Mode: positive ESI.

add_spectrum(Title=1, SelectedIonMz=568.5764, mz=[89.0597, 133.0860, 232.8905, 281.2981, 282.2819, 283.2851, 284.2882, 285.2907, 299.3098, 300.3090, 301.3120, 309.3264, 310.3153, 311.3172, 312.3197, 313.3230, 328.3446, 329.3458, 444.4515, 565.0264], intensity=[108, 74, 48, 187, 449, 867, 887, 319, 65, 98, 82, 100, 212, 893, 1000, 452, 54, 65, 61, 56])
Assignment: By mass alone: 133.0860 C6H13O3+, 89.0597 C4H9O2+. tR 1040 s.

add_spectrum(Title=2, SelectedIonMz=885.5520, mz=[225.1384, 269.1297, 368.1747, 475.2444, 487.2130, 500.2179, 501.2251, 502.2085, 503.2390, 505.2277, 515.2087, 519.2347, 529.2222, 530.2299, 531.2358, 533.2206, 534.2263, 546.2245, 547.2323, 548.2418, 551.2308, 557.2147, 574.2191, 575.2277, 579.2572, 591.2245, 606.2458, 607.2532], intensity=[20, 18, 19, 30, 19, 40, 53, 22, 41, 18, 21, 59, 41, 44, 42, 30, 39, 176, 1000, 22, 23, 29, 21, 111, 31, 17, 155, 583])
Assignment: Tentatively Pheophytin-b, C=Cc1c(C)c2cc3nc(c4c5[nH]c(cc6nc(cc1[nH]2)C(C=O)=C6CC)c(C)c5C(=O)C4C(=O)OC)C(CCC(=O)OCC=C(C)CCCC(C)CCCC(C)CCCC(C)C)C3C or a related isomer (C55H72N4O6, [M+H]+). Likely class: Tetrapyrroles and derivatives. tR 1051 s.
Ranked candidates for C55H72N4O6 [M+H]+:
Pheophytin-b, C=Cc1c(C)c2cc3nc(c4c5[nH]c(cc6nc(cc1[nH]2)C(C=O)=C6CC)c(C)c5C(=O)C4C(=O)OC)C(CCC(=O)OCC=C(C)CCCC(C)CCCC(C)CCCC(C)C)C3C, p=63%
something else, p=37%
Annotated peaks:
607.2532 C35H35N4O6+
606.2458 C35H34N4O6+•
575.2277 C34H31N4O5+
547.2323 C33H31N4O4+
529.2222 C33H29N4O3+
501.2251 C31H33O6+

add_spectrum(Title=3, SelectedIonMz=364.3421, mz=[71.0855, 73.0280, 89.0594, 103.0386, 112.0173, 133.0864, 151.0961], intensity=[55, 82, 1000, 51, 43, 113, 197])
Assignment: Tentatively 2-[2-(2-tetradecoxyethoxy)ethoxy]ethanol, CCCCCCCCCCCCCCOCCOCCOCCO or a related isomer (C20H42O4, [M+NH4]+). Likely class: Organooxygen compounds. tR 1028 s.
Ranked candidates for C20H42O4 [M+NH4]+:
2-[2-(2-tetradecoxyethoxy)ethoxy]ethanol, CCCCCCCCCCCCCCOCCOCCOCCO, p=42%
something else, p=58%
Annotated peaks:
151.0961 C6H15O4+
103.0386 C4H7O3+
73.0280 C3H5O2+
71.0855 C5H11+

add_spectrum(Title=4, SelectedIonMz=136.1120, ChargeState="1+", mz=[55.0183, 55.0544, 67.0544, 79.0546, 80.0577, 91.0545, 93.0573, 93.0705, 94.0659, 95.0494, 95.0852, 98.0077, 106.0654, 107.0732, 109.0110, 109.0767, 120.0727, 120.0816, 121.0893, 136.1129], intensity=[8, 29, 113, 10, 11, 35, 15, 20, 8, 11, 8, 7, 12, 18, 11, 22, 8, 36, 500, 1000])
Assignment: Tentative composition C9H14N+. This spectrum alone may not be enough to confirm it. tR 1030 s.
Annotated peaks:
136.1129 precursor
121.0893 C8H11N+•
93.0705 C7H9+
91.0545 C7H7+
67.0544 C5H7+
55.0544 C4H7+

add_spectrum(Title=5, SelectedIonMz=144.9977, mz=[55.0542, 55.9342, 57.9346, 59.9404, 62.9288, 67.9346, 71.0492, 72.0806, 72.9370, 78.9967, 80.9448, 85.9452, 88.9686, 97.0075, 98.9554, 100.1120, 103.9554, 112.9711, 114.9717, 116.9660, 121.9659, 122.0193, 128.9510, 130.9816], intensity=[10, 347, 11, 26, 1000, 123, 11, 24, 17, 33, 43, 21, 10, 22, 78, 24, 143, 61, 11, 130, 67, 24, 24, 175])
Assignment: Reads as inorganic or metal-containing ion. tR 1155 s.

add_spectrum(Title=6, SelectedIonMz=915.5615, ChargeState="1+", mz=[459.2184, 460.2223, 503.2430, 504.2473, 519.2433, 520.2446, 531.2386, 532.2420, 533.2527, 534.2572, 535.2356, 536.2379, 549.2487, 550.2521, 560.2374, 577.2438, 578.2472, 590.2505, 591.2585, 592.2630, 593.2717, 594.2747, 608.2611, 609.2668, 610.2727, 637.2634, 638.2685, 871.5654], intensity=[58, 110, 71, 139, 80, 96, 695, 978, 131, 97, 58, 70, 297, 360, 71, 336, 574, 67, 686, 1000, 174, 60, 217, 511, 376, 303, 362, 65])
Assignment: Tentative composition C56H75N4O7+. tR 1053 s.
Annotated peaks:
637.2634 C36H37N4O7+
610.2727 C41H38O5+•
591.2585 C35H35N4O5+
577.2438 C34H33N4O5+
560.2374 C31H34N3O7+
550.2521 C30H36N3O7+
549.2487 C33H33N4O4+
536.2379 C29H34N3O7+
534.2572 C30H36N3O6+
532.2420 C30H34N3O6+
504.2473 C29H34N3O5+
460.2223 C27H30N3O4+

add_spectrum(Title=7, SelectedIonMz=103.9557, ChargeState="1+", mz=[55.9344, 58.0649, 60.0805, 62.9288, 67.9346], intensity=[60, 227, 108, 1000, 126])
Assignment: Mass differences fit 2 H2O to 67.9346. tR 1141 s.

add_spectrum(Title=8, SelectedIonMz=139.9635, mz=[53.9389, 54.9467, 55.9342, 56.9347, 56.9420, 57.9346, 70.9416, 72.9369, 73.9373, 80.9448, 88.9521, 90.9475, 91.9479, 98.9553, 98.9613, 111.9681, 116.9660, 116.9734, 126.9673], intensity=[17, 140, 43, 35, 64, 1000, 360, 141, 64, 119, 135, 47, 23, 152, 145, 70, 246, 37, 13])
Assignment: Reads as inorganic or metal-containing ion. tR 1122 s.

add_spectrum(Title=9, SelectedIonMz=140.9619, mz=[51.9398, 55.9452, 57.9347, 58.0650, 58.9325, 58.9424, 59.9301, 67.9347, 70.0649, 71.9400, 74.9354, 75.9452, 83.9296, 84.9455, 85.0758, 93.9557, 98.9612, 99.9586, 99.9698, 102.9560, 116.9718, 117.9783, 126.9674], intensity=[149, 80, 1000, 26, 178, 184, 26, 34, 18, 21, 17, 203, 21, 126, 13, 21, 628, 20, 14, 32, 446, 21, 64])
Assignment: Reads as inorganic or metal-containing ion. tR 1110 s.

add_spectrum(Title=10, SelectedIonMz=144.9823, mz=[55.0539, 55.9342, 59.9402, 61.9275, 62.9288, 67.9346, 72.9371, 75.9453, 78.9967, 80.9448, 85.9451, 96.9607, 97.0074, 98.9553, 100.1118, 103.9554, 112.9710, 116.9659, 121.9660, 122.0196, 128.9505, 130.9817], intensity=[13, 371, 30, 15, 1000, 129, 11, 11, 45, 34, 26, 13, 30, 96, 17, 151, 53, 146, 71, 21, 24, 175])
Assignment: Reads as inorganic or metal-containing ion. tR 1155 s.

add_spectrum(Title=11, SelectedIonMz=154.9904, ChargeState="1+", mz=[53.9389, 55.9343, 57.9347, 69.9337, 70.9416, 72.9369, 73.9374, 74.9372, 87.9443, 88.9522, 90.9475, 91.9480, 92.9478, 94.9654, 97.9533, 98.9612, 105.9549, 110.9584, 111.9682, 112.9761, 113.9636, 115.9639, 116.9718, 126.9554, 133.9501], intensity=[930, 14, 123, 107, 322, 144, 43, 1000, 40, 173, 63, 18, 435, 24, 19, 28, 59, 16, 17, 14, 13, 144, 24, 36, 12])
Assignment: Reads as inorganic or metal-containing ion. tR 1131 s.

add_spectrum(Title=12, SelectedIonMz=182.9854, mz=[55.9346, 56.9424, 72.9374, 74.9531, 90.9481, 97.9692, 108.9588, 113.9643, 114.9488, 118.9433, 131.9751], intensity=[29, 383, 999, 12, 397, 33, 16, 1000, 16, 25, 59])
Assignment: Reads as inorganic or metal-containing ion. tR 1145 s.

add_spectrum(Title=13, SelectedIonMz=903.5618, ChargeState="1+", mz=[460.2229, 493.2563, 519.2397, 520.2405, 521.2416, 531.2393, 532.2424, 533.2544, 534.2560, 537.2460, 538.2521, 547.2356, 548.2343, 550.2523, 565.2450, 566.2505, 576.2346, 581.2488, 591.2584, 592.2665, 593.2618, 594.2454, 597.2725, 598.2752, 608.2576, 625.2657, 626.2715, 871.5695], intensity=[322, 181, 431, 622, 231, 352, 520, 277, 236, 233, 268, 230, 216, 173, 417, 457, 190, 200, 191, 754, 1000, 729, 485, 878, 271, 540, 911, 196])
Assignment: Tentative composition C55H75N4O7+. tR 1054 s.
Annotated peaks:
626.2715 C35H38N4O7+•
625.2657 C35H37N4O7+
598.2752 C34H38N4O6+•
597.2725 C36H39NO7+•
593.2618 C36H37N2O6+
591.2584 C35H35N4O5+
581.2488 C34H35N3O6+•
550.2523 C30H36N3O7+
547.2356 C35H33NO5+•
538.2521 C29H36N3O7+
537.2460 C29H35N3O7+•
532.2424 C30H34N3O6+
531.2393 C33H31N4O3+
460.2229 C27H30N3O4+

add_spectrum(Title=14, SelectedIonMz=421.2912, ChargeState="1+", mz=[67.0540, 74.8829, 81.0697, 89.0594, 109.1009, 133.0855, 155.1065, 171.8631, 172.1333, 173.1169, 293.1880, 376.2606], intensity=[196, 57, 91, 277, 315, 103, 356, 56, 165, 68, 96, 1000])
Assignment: By mass alone: 173.1169 C9H17O3+, 172.1333 C9H18NO2+, 155.1065 C9H15O2+, 133.0855 C6H13O3+, 109.1009 C8H13+, 89.0594 C4H9O2+, 81.0697 C6H9+, 67.0540 C5H7+. tR 1094 s.

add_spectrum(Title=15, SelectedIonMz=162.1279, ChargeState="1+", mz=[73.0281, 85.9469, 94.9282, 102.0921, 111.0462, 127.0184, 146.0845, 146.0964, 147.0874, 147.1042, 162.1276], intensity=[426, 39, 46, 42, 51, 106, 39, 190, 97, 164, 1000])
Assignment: Tentative composition C11H16N+. tR 1106 s.

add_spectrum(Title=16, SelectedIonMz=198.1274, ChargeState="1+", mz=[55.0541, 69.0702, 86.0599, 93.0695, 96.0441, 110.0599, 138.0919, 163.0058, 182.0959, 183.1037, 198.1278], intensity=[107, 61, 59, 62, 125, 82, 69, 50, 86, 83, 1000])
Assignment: Tentative composition C14H16N+. tR 1072 s.
Annotated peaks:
198.1278 precursor
183.1037 C13H13N+•
182.0959 C13H12N+
93.0695 C7H9+
69.0702 C5H9+
55.0541 C4H7+

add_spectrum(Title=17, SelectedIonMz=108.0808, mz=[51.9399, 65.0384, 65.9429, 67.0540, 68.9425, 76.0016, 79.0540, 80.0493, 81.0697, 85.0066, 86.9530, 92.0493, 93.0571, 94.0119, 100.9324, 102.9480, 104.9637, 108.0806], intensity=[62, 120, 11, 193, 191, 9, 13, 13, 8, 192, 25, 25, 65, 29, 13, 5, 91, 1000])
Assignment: Composition C7H10N+; not identified further. tR 1109 s.

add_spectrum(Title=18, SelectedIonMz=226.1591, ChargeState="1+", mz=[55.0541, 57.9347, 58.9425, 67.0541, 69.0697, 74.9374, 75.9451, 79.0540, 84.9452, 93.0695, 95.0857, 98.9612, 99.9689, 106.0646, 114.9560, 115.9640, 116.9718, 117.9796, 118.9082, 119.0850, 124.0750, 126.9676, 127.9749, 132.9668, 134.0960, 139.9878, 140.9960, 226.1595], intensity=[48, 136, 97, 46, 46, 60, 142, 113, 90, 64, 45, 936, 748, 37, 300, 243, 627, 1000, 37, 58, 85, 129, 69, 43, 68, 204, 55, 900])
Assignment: By mass alone: 134.0960 C9H12N+, 119.0850 C9H11+, 93.0695 C7H9+, 79.0540 C6H7+. tR 1084 s.

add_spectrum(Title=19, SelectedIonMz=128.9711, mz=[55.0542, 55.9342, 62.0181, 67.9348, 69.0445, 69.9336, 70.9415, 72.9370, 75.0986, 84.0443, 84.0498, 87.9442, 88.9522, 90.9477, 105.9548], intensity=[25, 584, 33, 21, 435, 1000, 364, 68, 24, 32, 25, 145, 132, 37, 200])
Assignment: Reads as inorganic or metal-containing ion. tR 1121 s.

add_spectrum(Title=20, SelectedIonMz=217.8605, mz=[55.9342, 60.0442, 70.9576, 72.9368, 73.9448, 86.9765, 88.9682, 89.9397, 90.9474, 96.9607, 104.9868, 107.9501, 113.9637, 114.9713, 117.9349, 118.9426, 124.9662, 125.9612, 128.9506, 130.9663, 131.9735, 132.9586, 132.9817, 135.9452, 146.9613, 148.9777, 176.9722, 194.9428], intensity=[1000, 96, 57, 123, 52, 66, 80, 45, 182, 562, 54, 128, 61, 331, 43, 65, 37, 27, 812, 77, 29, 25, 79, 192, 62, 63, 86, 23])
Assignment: Reads as inorganic or metal-containing ion. tR 1133 s.

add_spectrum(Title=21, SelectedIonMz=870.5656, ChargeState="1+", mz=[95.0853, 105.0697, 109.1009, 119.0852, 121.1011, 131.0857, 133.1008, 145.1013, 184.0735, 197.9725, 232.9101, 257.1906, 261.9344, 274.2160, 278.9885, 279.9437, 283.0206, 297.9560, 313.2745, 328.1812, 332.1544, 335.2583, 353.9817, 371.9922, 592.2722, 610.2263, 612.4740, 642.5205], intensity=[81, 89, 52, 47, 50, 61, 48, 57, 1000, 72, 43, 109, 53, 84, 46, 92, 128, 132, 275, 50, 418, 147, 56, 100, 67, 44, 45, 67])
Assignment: Likely the lipid PC 42:10;O (C50H80NO9P, [M+H]+). tR 1108 s.
Annotated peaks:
642.5205 C37H73NO5P+
335.2583 C21H35O3+
283.0206 C8H12O9P+
278.9885 C8H8O9P+
274.2160 C18H28NO+
184.0735 C5H15NO4P+
145.1013 C11H13+
133.1008 C10H13+
131.0857 C10H11+
121.1011 C9H13+
119.0852 C9H11+
109.1009 C8H13+
105.0697 C8H9+
95.0853 C7H11+

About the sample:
Source: Piper
MS platform: Orbitrap ID-X
Preparation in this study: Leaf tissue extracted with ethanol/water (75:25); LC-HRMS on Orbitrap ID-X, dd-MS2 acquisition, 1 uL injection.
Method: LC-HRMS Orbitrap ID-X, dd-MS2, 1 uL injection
Extract: ethanol/water 75:25
Material: leaf
Dataset: Piper Plants LC-HRMS Screening
MassIVE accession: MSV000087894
